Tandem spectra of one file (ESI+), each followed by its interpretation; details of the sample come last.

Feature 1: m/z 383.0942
383.094 100 C15H20NaO10+ (precursor)
221.079 17 C10H14NaO4+
220.072 14
Best ion formula, uncertain: C15H20NaO10+. Observed at 1.6 min.

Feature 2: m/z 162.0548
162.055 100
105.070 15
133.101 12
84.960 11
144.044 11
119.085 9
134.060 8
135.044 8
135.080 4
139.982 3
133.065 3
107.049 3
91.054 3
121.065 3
Best ion formula, uncertain: C9H8NO2+. This scan alone may not settle the call. Observed at 1.7 min.

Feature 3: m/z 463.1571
205.047 100 C9H10NaO4+
463.159 85 C21H28NaO10+ (precursor)
266.076 13 C11H15NaO6+•
456.233 8
446.067 8
243.194 8
323.692 7
277.307 7
Best ion formula, uncertain: C21H28NaO10+. Observed at 1.7 min.

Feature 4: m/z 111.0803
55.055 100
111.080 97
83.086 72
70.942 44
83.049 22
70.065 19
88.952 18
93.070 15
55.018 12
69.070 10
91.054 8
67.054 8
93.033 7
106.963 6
Losses from the precursor: H2O to 93.070, CO to 83.086, C2H4 to 83.049, C4H8 to 55.018. Small ions: 93.070 C7H9+, 83.086 C6H11+, 83.049 C5H7O+, 70.065 C4H8N+, 69.070 C5H9+, 67.054 C5H7+, 55.055 C4H7+, 55.018 C3H3O+. Formula: undetermined. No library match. Observed at 1.8 min.

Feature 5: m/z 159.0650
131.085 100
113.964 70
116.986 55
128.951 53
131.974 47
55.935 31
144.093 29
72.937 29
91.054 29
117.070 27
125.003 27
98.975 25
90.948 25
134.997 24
Small ions: 91.054 C7H7+. Formula: undetermined. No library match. Observed at 1.7 min.

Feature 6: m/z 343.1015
181.049 100 C9H9O4+
81.033 15 C5H5O+
325.091 10 C15H17O8+ (loss of H2O)
182.053 7
85.028 5 C4H5O2+
222.969 5
140.047 4
109.028 4 C6H5O2+
[M+H-H2O]+ of C15H20O10; a weak lead is COc1cc(C(=O)OCC2OC(O)C(O)C(O)C2O)cc(OC)c1O or something close to it. Likely class: Tannins. Observed at 1.6 min.
Candidates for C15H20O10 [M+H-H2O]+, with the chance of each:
  COc1cc(C(=O)OCC2OC(O)C(O)C(O)C2O)cc(OC)c1O 0.58
  Benzoic acid + 1O, 2MeO, O-Hex, COc1cc(C(=O)OC2OC(CO)C(O)C(O)C2O)cc(OC)c1O 0.05
  something else 0.37

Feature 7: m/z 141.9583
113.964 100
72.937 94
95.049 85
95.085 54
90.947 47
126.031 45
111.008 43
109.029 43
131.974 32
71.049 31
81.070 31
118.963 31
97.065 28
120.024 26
Probably not a sample metabolite as such: iron adduct ion, FeC3H4NO2+. Observed at 1.6 min.

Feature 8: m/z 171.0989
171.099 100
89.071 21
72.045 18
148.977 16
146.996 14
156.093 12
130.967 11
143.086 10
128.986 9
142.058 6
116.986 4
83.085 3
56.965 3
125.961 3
Formula: undetermined. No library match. Observed at 1.6 min.

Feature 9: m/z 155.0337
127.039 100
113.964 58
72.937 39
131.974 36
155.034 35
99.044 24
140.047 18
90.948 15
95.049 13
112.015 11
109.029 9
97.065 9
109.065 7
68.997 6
C7H7O4+; most likely C7H6O4 as [M+H]+. No structure assigned. Observed at 1.8 min.

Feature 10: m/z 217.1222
144.081 100
199.112 49 C14H15O+ (loss of H2O)
217.123 31 C14H17O2+ (precursor)
135.080 24
171.116 20 C13H15+ (loss of CH2O2)
156.093 13 C12H12+•
189.127 12 C13H17O+ (loss of CO)
95.049 12 C6H7O+
123.080 11
119.085 11 C9H11+ (loss of C5H6O2)
69.034 11 C4H5O+
175.112 9 C12H15O+ (loss of C2H2O)
171.092 5
121.065 5 C8H9O+ (loss of C6H8O)
Composition C14H17O2+; not identified further. Observed at 1.6 min.

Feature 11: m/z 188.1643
129.091 100 C7H13O2+ (loss of C3H9N)
188.164 15 C10H22NO2+ (precursor)
142.159 13 C9H20N+ (loss of CH2O2)
C10H22NO2+; most likely C10H22NO2 as [M]+. No structure assigned. Likely class: Organonitrogen compounds. This scan alone may not settle the call. Observed at 1.3 min.
Candidates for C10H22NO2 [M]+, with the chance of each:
  trimethyl(2-pentanoyloxyethyl)azanium, CCCCC(=O)OCC[N+](C)(C)C 0.17
  trimethyl-[2-(3-methylbutanoyloxy)ethyl]azanium, CC(C)CC(=O)OCC[N+](C)(C)C 0.15
  something else 0.68

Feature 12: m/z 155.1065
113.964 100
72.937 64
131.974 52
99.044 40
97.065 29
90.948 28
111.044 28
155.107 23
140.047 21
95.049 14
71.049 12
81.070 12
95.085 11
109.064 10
C9H15O2+; most likely C9H14O2 as [M+H]+. No structure assigned. Some main peaks are unassigned, so the spectrum may be mixed. Observed at 1.3 min.

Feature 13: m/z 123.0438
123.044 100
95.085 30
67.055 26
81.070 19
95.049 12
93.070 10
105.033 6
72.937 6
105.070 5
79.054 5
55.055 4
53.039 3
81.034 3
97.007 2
C7H7O2+; most likely C7H6O2 as [M+H]+. No structure assigned. Observed at 1.4 min.

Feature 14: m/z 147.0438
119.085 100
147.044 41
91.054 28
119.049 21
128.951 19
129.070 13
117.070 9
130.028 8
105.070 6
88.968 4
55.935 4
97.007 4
Composition C9H7O2+; not identified further. Observed at 1.4 min.

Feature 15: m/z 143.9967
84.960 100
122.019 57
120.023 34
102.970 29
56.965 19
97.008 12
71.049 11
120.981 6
Likely inorganic or metal-containing ion. This scan alone may not settle the call. Observed at 1.3 min.

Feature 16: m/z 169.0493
141.054 100 C7H9O3+ (loss of CO)
169.049 42 C8H9O4+ (precursor)
109.028 32 C6H5O2+ (loss of C2H4O2)
128.950 24
126.031 21 C6H6O3+•
123.081 18
151.076 16
146.961 15
109.065 10
111.044 10 C6H7O2+ (loss of C2H2O2)
81.034 8 C5H5O+ (loss of C3H4O3)
133.065 7
95.086 4
123.044 4 C7H7O2+ (loss of CH2O2)
C8H9O4+; most likely C8H8O4 as [M+H]+. No structure assigned. Observed at 1.4 min.
Candidates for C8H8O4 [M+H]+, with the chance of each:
  2,6-Dimethoxyquinone, COC1=CC(=O)C=C(OC)C1=O 0.30
  2,5-Dimethoxy-1,4-benzoquinone, COC1=CC(=O)C(OC)=CC1=O 0.17
  4,5-dimethoxycyclohexa-3,5-diene-1,2-dione, COC1=CC(=O)C(=O)C=C1OC 0.09
  3,5-dimethoxycyclohexa-3,5-diene-1,2-dione, COC1=CC(=O)C(=O)C(OC)=C1 0.05
  something else 0.39

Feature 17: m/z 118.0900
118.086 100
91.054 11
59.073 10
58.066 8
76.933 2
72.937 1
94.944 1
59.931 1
Formula: undetermined. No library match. Observed at 1.6 min.

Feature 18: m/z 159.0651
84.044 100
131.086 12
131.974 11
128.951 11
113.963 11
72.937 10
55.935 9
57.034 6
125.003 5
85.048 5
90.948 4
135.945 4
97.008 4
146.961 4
Best ion formula, uncertain: C7H11O4+. Some main peaks are unassigned, so the spectrum may be mixed. Observed at 1.2 min.

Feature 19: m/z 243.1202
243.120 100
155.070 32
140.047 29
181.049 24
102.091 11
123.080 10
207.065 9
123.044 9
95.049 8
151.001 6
Best ion formula, uncertain: C10H20NaO5+. This ion alone may not settle the call. Observed at 1.4 min.

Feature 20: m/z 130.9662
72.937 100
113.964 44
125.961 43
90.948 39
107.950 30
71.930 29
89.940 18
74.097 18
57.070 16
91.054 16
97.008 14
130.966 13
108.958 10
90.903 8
Likely inorganic or metal-containing ion. Observed at 1.6 min.

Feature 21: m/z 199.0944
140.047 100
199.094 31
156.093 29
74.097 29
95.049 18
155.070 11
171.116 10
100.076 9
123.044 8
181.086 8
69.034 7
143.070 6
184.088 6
Small ions: 155.070 C8H11O3+, 143.070 C7H11O3+, 123.044 C7H7O2+, 95.049 C6H7O+. Formula: undetermined. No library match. Observed at 1.7 min.

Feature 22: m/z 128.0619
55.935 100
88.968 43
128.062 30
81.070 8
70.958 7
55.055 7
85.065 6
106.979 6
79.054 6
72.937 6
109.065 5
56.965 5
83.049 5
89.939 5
Formula: undetermined. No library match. Observed at 1.6 min.

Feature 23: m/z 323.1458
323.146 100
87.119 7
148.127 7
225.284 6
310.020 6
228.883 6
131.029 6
Best ion formula, uncertain: C15H24NaO6+. This scan alone may not settle the call. Observed at 1.7 min.

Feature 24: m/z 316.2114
216.123 100 C10H18NO4+
316.212 98 C16H30NO5+ (precursor)
176.092 32 C7H14NO4+
159.065 29 C7H11O4+
102.091 5 C5H12NO+
[M+H]+ of C16H29NO5; best candidate, uncertain: COC(=O)CCC(=O)OCCN1C(C)(C)CC(O)CC1(C)C. Observed at 1.3 min.
Candidates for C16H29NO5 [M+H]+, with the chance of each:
  COC(=O)CCC(=O)OCCN1C(C)(C)CC(O)CC1(C)C 0.65
  C=C(CC(=O)OC)OOCCN1C(C)(C)CC(O)CC1(C)C 0.06
  COC(=O)CCC(=O)OCCN1C(C)(C)CCC(O)C1(C)C 0.03
  something else 0.26

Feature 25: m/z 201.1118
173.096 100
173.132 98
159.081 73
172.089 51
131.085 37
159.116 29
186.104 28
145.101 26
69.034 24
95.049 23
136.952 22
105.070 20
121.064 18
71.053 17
Best ion formula, uncertain: C10H17O4+. This ion alone may not settle the call. Observed at 1.6 min.

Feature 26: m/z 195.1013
195.102 100 C11H15O3+ (precursor)
135.044 70 C8H7O2+ (loss of C3H8O)
149.096 49 C10H13O+ (loss of CH2O2)
107.085 42 C8H11+ (loss of C3H4O3)
135.080 37
177.091 35 C11H13O2+ (loss of H2O)
58.066 23
131.086 20 C10H11+ (loss of CH2O2 + H2O)
180.041 12
149.060 11 C9H9O2+ (loss of C2H6O)
133.101 9
91.054 7 C7H7+
121.101 6
105.070 6 C8H9+ (loss of C3H6O3)
C11H15O3+; most likely C11H14O3 as [M+H]+. No structure assigned. Observed at 1.2 min.
Candidates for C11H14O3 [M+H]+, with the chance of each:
  Galiellalactone, CC1C=C2C(=O)OC3CCC(C1)C23O 0.19
  Dehydrololiolide, (R)-, CC1(C)CC(=O)CC2(C)OC(=O)C=C12 0.06
  4a,5-dimethyl-4,5,6,7-tetrahydroisochromene-1,3-dione, CC1CCC=C2C(=O)OC(=O)CC21C 0.04
  8-methyl-2-oxatricyclo[6.3.0.01,5]undecane-3,9-dione, CC12CCC3CC(=O)OC31CCC2=O 0.03
  something else 0.68

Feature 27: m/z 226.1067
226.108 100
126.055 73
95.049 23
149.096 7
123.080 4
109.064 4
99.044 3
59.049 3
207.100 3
Ranked ion formulas (unconfirmed): C11H16NO4+ (score 0.74, explains 78%). If C11H16NO4+: fragment formulas: 149.096 C10H13O+, 126.055 C6H8NO2+, 109.064 C7H9O+, 99.044 C5H7O2+, 95.049 C6H7O+, 59.049 C3H7O+. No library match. Observed at 1.3 min.

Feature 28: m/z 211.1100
211.112 100 C15H15O+ (precursor)
183.116 27 C14H15+ (loss of CO)
196.088 23 C14H12O+•
193.101 22 C15H13+ (loss of H2O)
168.094 16 C13H12+•
155.085 8 C12H11+ (loss of C3H4O)
193.085 6
181.065 6 C13H9O+ (loss of C2H6)
151.075 6
69.034 5 C4H5O+
178.077 5 C14H10+•
167.085 4 C13H11+ (loss of C2H4O)
137.059 4
153.071 3
C15H15O+; most likely C15H14O as [M+H]+. No structure assigned. Observed at 1.6 min.

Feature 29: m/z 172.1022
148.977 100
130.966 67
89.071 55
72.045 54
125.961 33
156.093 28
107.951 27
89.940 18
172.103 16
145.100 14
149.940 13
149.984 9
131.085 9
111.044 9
Formula: undetermined. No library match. Observed at 1.7 min.

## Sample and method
Organism or sample type: Homo sapiens
Acquired on: Q Exactive
Study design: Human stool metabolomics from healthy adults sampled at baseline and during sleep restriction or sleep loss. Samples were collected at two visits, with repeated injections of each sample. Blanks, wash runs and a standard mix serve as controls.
This injection: time: visit 2; extract: ethanol-water (9:1); material: stool; method: C18 reverse phase, positive mode, Q Exactive; treatment: sleep restriction/sleep loss
Title: ONR Primary - Stool
Repository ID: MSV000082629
